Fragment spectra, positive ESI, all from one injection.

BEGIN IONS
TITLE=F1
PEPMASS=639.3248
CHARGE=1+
369.182 25 C21H25N2O4+
359.197 29 C20H27N2O4+
342.190 22
341.186 88 C20H25N2O3+
339.171 22 C20H23N2O3+
311.176 100 C19H23N2O2+
264.123 66 C14H18NO4+
233.165 21 C14H21N2O+
228.102 39 C14H14NO2+
217.119 62 C9H17N2O4+
212.128 30 C11H18NO3+
120.081 31 C8H10N+
116.071 84 C5H10NO2+
86.097 25 C5H12N+
END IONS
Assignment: Ion C30H47N4O11+, likely [M+H]+ of C30H46N4O11; structure open. Confidence 0.90. It comes off at 147 s.
Structure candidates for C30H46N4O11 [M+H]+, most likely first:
  CC(C)CC(NC(=O)C(Cc1ccccc1)NCC(=O)C(O)C(O)C(O)CO)C(=O)NC(C(=O)N1CCCC1C(=O)O)C(C)O (in silico), p=0.11
  not listed, p=0.89

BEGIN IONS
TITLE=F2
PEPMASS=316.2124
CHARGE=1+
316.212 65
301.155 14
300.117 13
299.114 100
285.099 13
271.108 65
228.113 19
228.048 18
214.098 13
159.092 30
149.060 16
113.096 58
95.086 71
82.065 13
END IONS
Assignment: Tentative composition C16H30NO5+. The call may need more than this one scan. Some main peaks are unassigned, so the spectrum may be mixed. It comes off at 160 s.

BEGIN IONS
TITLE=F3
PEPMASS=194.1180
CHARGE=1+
194.118 100 precursor
178.050 4
154.050 6
149.962 5
139.123 4
137.060 5 C8H9O2+ loss of C3H7N
136.048 5
136.040 7 C7H6NO2+ loss of C4H10
135.044 48 C8H7O2+ loss of C3H9N
131.951 4
107.049 4 C7H7O+ loss of C4H9NO
105.070 15 C8H9+ loss of C3H7NO2
89.060 6
58.066 20 C3H8N+
END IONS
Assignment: Tentative composition C11H16NO2+. Confidence 0.66. It comes off at 88 s.
Structure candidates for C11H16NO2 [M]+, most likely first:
  (3-carboxyphenyl)methyl-trimethylazanium, C[N+](C)(C)Cc1cccc(C(=O)O)c1, p=0.35
  (4-carboxyphenyl)methyl-trimethylazanium, C[N+](C)(C)Cc1ccc(C(=O)O)cc1, p=0.05
  not listed, p=0.60

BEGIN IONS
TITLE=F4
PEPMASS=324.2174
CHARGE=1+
220.170 27 C14H22NO+
177.102 55
160.076 100 C10H10NO+
159.092 58
151.112 25 C10H15O+
147.117 38 C11H15+
133.101 65 C10H13+
132.102 54 C6H14NO2+
105.070 30 C8H9+
95.086 25 C7H11+
86.097 79 C5H12N+
84.081 23 C5H10N+
82.065 25 C5H8N+
81.070 34 C6H9+
END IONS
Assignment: Tentatively CCC=CCC1C(=O)CCC1CC(=O)NC(CC(C)C)C(=O)O or a related isomer (C18H29NO4, [M+H]+). Confidence 0.50. It comes off at 187 s.
Structure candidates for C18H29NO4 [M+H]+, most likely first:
  JA-L-Ile, CCC=CCC1C(=O)CCC1CC(=O)NC(C(=O)O)C(C)CC, p=0.30
  CCC=CCC1C(=O)CCC1CC(=O)NC(CC(C)C)C(=O)O, p=0.30
  not listed, p=0.40

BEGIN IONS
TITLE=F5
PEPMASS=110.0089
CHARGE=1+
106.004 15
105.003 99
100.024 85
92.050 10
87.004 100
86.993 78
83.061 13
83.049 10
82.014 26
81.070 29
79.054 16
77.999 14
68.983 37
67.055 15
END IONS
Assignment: Probably not a sample metabolite as such: magnesium adduct ion, MgC3H4NO2+. Confidence 0.79. It comes off at 96 s.

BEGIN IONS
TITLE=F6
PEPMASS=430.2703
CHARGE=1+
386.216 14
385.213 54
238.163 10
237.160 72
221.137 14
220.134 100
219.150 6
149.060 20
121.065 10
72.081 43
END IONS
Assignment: Losses from the precursor: C2H7N to 385.213. Ranked ion formulas (unconfirmed): C24H36N3O4+ (84% of fragment height). Top candidate: [M+H]+ of C24H35N3O4. Under C24H36N3O4+: fragments: 385.213 C22H29N2O4+, 237.160 C13H21N2O2+, 220.134 C13H18NO2+, 219.150 C13H19N2O+, 149.060 C9H9O2+, 121.065 C8H9O+, 72.081 C4H10N+. It comes off at 184 s.

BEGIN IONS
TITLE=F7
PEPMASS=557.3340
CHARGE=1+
557.334 12 precursor
248.128 14 C14H18NO3+
192.074 14
191.070 100 C11H11O3+
155.118 13 C8H15N2O+
151.076 12 C9H11O2+
129.139 29 C7H17N2+
112.112 42 C7H14N+
100.076 29 C5H10NO+
98.097 9 C6H12N+
86.097 9 C5H12N+
84.081 11 C5H10N+
72.081 14 C4H10N+
70.066 20 C4H8N+
END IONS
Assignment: Ion C30H45N4O6+, likely [M+H]+ of C30H44N4O6; structure open. Confidence 0.76. It comes off at 133 s.

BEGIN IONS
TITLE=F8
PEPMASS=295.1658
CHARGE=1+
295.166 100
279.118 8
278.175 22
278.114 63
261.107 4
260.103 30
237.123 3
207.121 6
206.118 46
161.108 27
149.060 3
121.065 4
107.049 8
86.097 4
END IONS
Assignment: Composition C15H23N2O4+; not identified further. A better scan would help confirm this. It comes off at 105 s.

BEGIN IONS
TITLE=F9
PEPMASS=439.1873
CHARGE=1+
405.118 32
323.092 32 C19H15O5+
229.155 36
203.070 47 C12H11O3+
201.054 51 C12H9O3+
137.060 68 C8H9O2+
116.071 34 C5H10NO2+
109.065 35 C7H9O+
107.086 35 C8H11+
95.049 36 C6H7O+
86.097 49 C5H12N+
81.070 33 C6H9+
72.081 100 C4H10N+
70.065 99 C4H8N+
END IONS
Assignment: Ion C24H27N2O6+, likely [M+H]+ of C24H26N2O6; structure open. A better scan would help confirm this. Confidence 0.80. It comes off at 168 s.

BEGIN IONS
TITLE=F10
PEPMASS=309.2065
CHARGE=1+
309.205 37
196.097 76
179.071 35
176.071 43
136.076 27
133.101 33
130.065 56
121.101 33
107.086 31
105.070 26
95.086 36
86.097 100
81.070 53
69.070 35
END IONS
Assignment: Low-mass fragments fit 133.101 C10H13+, 130.065 C9H8N+, 107.086 C8H11+, 105.070 C8H9+, 95.086 C7H11+, 86.097 C5H12N+, 81.070 C6H9+, 69.070 C5H9+. Often a marker: 130.065 (indole methylene), 86.097 (leucine or isoleucine immonium); isomers are possible. It comes off at 148 s.

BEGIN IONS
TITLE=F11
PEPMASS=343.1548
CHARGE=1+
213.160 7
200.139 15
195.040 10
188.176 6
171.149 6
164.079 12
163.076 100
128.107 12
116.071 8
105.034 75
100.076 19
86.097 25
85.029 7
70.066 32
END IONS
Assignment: Low-mass fragments fit 171.149 C9H19N2O+, 128.107 C7H14NO+, 116.071 C5H10NO2+, 100.076 C5H10NO+, 86.097 C5H12N+, 85.029 C4H5O2+, 70.066 C4H8N+. Often a marker: 86.097 (leucine or isoleucine immonium), 70.066 (proline immonium); isomers are possible. It comes off at 97 s.

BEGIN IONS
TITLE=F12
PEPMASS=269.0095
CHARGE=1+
269.009 15 precursor
251.102 7
238.071 27
227.024 6
205.097 8
192.102 6
190.056 10
189.052 100 C9H10NaO3+ loss of SO3
137.096 10
136.076 11
121.065 10 C8H9O+
105.034 7 C7H5O+
93.070 6 C7H9+
70.066 6
END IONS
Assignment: Ion C9H10NaO6S+, likely [M+Na]+ of C9H10O6S; structure open. A better scan would help confirm this. Confidence 0.89. It comes off at 107 s.

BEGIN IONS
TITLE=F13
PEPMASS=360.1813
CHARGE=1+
230.043 7
164.079 11
163.076 100 C10H11O2+
105.034 38 C7H5O+
END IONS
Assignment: [M+NH4]+ of C20H22O5; best candidate, uncertain: Di(propylene glycol) dibenzoate, CC(COCC(C)OC(=O)c1ccccc1)OC(=O)c1ccccc1. Class: Benzene and substituted derivatives. Confidence 0.62. It comes off at 95 s.
Structure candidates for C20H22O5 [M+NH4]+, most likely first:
  Di(propylene glycol) dibenzoate, CC(COCC(C)OC(=O)c1ccccc1)OC(=O)c1ccccc1, p=0.62
  2-(2-benzoyloxypropoxy)propyl benzoate, CC(COC(=O)c1ccccc1)OCC(C)OC(=O)c1ccccc1, p=0.14
  2-(1-benzoyloxypropan-2-yloxy)propyl benzoate, CC(COC(=O)c1ccccc1)OC(C)COC(=O)c1ccccc1, p=0.06
  3-(3-benzoyloxypropoxy)propyl benzoate, O=C(OCCCOCCCOC(=O)c1ccccc1)c1ccccc1, p=0.04
  not listed, p=0.14

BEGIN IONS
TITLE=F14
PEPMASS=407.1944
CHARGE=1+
407.195 100 precursor
373.129 15
356.122 4
355.118 32
345.134 4
337.107 7
328.127 3
327.123 24
309.112 3 C19H17O4+ loss of C3H11N2Na
285.112 8 C17H17O4+
219.065 25 C12H11O4+
203.070 4 C12H11O3+
191.070 5 C11H11O3+
137.060 47 C8H9O2+
END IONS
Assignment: Ion C22H28N2NaO4+, likely [M+Na]+ of C22H28N2O4; structure open. Another ion of the same compound would help confirm this. Confidence 0.89. It comes off at 184 s.

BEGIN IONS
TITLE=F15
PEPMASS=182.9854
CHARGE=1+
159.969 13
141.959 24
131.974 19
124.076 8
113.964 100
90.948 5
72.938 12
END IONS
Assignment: Likely inorganic or metal-containing ion. Confidence 0.80. It comes off at 93 s.

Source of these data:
Source: Mus musculus
Acquired on: Q Exactive
Material: feces
Method: C18 positive mode DDA Q Exactive
Dataset: Maternal Infant Mouse Antibiotics
Tags: antibiotics, milk
Repository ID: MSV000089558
